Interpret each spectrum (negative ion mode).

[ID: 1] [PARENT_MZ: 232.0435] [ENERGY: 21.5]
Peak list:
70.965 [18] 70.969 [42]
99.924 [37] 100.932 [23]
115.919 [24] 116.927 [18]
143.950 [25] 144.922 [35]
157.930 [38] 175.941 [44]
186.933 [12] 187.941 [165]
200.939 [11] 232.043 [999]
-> Reads as inorganic or metal-containing ion. Confidence 0.80. Observed at 1353 s.

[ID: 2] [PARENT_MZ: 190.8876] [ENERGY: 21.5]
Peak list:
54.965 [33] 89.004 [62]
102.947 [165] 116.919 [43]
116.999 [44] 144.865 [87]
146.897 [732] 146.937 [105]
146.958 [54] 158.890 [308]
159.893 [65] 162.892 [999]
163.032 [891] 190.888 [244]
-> Reads as inorganic or metal-containing ion. Confidence 0.80. The spectrum may be mixed. Observed at 1352 s.

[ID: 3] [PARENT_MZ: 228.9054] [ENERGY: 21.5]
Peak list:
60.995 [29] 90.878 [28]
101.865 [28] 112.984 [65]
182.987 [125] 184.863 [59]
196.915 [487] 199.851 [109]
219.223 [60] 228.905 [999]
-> Reads as inorganic or metal-containing ion. Confidence 0.80. Observed at 1352 s.

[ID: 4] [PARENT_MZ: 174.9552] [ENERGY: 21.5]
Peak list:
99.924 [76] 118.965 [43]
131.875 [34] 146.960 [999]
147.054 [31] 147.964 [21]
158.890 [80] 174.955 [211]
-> Reads as inorganic or metal-containing ion. A better scan would help confirm this. Confidence 0.78. Observed at 1342 s.

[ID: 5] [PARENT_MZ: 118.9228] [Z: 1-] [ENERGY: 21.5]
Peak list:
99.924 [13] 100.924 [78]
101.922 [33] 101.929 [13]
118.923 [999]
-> Reads as inorganic or metal-containing ion. Confidence 0.80. The spectrum may be mixed. Observed at 1350 s.

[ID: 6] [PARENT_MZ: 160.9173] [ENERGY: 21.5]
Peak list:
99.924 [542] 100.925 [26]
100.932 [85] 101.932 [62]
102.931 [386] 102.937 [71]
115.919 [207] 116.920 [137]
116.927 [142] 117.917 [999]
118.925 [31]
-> Reads as inorganic or metal-containing ion. Confidence 0.80. The spectrum may be mixed. Observed at 1353 s.

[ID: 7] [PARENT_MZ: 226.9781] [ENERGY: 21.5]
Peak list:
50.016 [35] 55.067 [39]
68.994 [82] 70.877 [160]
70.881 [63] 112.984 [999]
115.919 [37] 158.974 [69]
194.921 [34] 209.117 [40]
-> Reads as inorganic or metal-containing ion. A better scan would help confirm this. Confidence 0.77. Observed at 1347 s.

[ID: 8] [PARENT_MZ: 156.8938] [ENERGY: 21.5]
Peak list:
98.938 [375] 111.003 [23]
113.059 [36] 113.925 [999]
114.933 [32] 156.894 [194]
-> Reads as inorganic or metal-containing ion. Confidence 0.80. The spectrum may be mixed. Observed at 1346 s.

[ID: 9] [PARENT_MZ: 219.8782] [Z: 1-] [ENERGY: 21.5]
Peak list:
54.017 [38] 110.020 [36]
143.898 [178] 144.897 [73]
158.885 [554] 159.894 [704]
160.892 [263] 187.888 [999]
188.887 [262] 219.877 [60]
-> Reads as inorganic or metal-containing ion. Confidence 0.80. Observed at 1351 s.

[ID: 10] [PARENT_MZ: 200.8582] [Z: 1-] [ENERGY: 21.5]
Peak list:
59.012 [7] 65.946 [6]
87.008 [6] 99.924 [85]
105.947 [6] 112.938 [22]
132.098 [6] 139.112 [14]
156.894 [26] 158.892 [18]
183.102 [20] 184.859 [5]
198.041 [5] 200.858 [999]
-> Reads as inorganic or metal-containing ion. Confidence 0.80. Observed at 1355 s.

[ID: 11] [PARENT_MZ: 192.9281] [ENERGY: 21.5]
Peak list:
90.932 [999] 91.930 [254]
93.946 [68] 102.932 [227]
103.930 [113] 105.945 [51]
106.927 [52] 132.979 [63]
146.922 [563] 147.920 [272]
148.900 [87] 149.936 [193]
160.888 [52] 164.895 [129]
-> Reads as inorganic or metal-containing ion. Confidence 0.80. Observed at 1350 s.

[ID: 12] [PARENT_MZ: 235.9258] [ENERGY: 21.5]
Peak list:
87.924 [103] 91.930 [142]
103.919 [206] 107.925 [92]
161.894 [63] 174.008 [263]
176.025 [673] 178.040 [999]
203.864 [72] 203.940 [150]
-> Reads as inorganic or metal-containing ion. Confidence 0.80. Observed at 1344 s.

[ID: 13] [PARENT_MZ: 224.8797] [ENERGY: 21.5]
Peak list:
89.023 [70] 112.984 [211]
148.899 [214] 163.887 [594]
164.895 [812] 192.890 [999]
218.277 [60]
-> Reads as inorganic or metal-containing ion. Confidence 0.80. Observed at 1352 s.

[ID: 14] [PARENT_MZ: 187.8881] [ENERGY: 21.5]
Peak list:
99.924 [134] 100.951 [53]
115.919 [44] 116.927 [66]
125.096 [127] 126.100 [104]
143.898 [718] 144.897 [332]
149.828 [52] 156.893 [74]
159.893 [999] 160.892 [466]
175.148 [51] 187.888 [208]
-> Reads as inorganic or metal-containing ion. Confidence 0.80. Observed at 1352 s.

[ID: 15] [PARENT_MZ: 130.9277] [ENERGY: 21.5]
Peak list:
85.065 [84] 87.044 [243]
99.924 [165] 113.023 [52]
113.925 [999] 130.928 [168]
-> Reads as inorganic or metal-containing ion. Confidence 0.80. The spectrum may be mixed. Observed at 1340 s.

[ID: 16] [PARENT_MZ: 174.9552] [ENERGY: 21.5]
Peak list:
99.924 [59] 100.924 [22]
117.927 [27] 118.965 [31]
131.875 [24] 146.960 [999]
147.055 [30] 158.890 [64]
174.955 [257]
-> Reads as inorganic or metal-containing ion. A better scan would help confirm this. Confidence 0.78. Observed at 1353 s.

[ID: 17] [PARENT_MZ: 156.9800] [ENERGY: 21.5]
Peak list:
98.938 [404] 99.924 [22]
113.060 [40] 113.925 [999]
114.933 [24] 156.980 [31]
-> Reads as inorganic or metal-containing ion. Confidence 0.80. Observed at 1353 s.

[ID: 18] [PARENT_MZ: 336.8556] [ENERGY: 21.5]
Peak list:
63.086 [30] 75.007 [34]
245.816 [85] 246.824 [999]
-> Reads as inorganic or metal-containing ion. Confidence 0.80. Observed at 1350 s.

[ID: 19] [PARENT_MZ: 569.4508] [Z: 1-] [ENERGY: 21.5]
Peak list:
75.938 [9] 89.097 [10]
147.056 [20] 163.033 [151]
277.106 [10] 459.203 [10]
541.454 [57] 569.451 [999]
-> Neutral losses: CO to 541.454. Observed at 1342 s.

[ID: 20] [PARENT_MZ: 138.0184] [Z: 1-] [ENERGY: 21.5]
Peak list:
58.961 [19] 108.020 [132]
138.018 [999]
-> Reads as inorganic or metal-containing ion. A better scan would help confirm this. Confidence 0.78. Observed at 1346 s.

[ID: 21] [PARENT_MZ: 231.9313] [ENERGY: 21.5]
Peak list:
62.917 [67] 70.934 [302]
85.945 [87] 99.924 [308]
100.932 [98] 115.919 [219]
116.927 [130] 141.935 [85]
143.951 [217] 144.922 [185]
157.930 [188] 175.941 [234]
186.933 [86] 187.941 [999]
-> Reads as inorganic or metal-containing ion. Confidence 0.80. The spectrum may be mixed. Observed at 1348 s.

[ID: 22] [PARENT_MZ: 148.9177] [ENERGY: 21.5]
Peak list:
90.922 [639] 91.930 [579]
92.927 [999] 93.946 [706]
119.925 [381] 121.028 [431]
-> Reads as inorganic or metal-containing ion. Confidence 0.80. Observed at 1353 s.

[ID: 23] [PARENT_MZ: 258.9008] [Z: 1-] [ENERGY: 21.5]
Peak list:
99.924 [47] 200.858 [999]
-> Reads as inorganic or metal-containing ion. A better scan would help confirm this. Confidence 0.78. Observed at 1354 s.

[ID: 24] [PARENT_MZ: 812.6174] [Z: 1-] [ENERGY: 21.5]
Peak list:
158.975 [131] 279.233 [999][C18H31O2-]
353.344 [305] 387.766 [60]
451.192 [63] 476.287 [63]
550.392 [90] 666.750 [63]
812.621 [659][C46H87NO8P- precursor]
-> Composition C46H87NO8P-; not identified further. Class: Glycerophospholipids. A better scan would help confirm this. Confidence 0.95. Observed at 1348 s.

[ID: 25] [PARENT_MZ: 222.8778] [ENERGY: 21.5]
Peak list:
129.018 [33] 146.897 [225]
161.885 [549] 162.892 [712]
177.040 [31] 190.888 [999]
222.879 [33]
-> Reads as inorganic or metal-containing ion. Confidence 0.80. Observed at 1340 s.

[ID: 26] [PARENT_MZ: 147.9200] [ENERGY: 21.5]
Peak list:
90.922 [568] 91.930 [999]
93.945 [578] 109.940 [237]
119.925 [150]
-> Reads as inorganic or metal-containing ion. Confidence 0.80. Observed at 1345 s.

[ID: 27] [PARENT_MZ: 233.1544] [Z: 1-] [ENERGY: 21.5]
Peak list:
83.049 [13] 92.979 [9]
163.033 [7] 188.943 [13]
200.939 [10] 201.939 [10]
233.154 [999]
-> Reads as inorganic or metal-containing ion. A better scan would help confirm this. Confidence 0.78. Observed at 1351 s.

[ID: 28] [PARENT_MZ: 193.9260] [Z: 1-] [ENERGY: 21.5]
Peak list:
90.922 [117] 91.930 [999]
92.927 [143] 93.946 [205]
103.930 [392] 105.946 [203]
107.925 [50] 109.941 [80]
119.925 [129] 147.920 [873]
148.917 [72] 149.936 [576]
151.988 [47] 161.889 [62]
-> Reads as inorganic or metal-containing ion. Confidence 0.80. Observed at 1350 s.

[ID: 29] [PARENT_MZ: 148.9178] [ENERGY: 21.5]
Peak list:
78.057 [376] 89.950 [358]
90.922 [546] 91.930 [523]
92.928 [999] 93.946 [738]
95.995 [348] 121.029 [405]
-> Reads as inorganic or metal-containing ion. Confidence 0.80. Observed at 1341 s.

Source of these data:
Species: Solanum lycopersicum
Mass spectrometer: Thermo Q Exactive Plus Orbitrap
Sample metadata: method: C30 reversed phase, negative mode; extract: isopropanol/chloroform/methanol lipid extraction; material: roots; treatment: control (no waterlogging); strain: Moneymaker
Title: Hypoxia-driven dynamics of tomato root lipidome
